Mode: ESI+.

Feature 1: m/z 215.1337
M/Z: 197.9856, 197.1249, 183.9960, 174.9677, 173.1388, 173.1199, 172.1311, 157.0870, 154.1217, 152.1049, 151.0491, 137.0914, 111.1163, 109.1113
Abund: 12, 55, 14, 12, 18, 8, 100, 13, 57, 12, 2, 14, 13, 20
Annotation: Mass differences fit H2O to 197.1249. No formula scored well. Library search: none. Retention 156 s.

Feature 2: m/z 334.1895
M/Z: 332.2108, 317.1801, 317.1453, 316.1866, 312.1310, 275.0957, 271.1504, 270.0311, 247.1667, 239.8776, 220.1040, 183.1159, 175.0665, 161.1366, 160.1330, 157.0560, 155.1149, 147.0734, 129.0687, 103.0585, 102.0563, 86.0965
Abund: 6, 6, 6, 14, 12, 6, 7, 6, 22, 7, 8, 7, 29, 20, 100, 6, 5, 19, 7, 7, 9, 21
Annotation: Small ions: 102.0563 C4H8NO2+, 86.0965 C5H12N+. Commonly read as 86.0965 (leucine or isoleucine immonium), though other structures fit. No formula scored well. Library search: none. Retention 157 s.

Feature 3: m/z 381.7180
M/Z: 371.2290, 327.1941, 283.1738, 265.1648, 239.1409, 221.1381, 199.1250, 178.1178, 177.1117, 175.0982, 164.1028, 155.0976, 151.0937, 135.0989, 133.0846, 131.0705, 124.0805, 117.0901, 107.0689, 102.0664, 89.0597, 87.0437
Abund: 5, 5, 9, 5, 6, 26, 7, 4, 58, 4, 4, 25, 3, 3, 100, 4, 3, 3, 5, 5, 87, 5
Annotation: Small ions: 89.0597 C4H9O2+, 87.0437 C4H7O2+. Commonly read as 89.0597 (polyethylene glycol unit), though other structures fit. No formula scored well. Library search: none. Retention 192 s.

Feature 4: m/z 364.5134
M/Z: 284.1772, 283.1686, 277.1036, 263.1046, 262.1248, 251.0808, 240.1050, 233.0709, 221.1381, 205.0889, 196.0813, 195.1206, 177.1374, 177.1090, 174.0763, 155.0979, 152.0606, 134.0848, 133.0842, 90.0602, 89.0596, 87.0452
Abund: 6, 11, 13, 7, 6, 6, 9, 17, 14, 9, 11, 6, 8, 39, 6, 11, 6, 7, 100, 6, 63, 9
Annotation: Small ions: 89.0596 C4H9O2+, 87.0452 C4H7O2+. Commonly read as 89.0596 (polyethylene glycol unit), though other structures fit. No formula scored well. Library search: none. Retention 210 s.

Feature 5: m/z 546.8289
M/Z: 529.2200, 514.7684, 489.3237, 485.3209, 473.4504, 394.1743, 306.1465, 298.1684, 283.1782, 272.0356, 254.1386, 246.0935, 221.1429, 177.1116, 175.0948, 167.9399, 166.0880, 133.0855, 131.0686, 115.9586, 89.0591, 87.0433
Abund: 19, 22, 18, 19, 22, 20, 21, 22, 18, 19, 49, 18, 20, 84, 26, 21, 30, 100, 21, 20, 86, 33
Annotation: Small ions: 89.0591 C4H9O2+, 87.0433 C4H7O2+. Commonly read as 89.0591 (polyethylene glycol unit), though other structures fit. No formula scored well. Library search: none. Retention 213 s.

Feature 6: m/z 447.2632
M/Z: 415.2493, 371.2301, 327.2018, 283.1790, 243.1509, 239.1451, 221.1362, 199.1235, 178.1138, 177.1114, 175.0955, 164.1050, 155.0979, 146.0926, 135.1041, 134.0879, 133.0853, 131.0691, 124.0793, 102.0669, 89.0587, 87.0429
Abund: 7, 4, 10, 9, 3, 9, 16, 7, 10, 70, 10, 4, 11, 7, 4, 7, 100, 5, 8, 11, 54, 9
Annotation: Small ions: 89.0587 C4H9O2+, 87.0429 C4H7O2+. Commonly read as 89.0587 (polyethylene glycol unit), though other structures fit. No formula scored well. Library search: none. Retention 223 s.

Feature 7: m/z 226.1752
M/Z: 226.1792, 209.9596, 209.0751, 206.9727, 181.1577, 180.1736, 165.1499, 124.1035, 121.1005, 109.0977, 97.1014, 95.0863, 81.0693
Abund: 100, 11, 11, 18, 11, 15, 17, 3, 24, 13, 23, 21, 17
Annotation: No formula scored well. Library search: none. Retention 245 s.

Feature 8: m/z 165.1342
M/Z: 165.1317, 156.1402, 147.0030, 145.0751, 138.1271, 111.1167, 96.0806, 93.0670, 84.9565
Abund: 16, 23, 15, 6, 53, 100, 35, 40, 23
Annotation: Small ions: 111.1167 C8H15+. No formula scored well. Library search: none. Retention 256 s.

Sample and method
Sample origin: Homo sapiens
MS platform: maXis
Method: C18 reverse phase, ESI positive, maXis
Clinical group: healthy
Material: facial skin swab
Extract: ethanol-water 1:1
Data set: Shiseido skin samples
Repository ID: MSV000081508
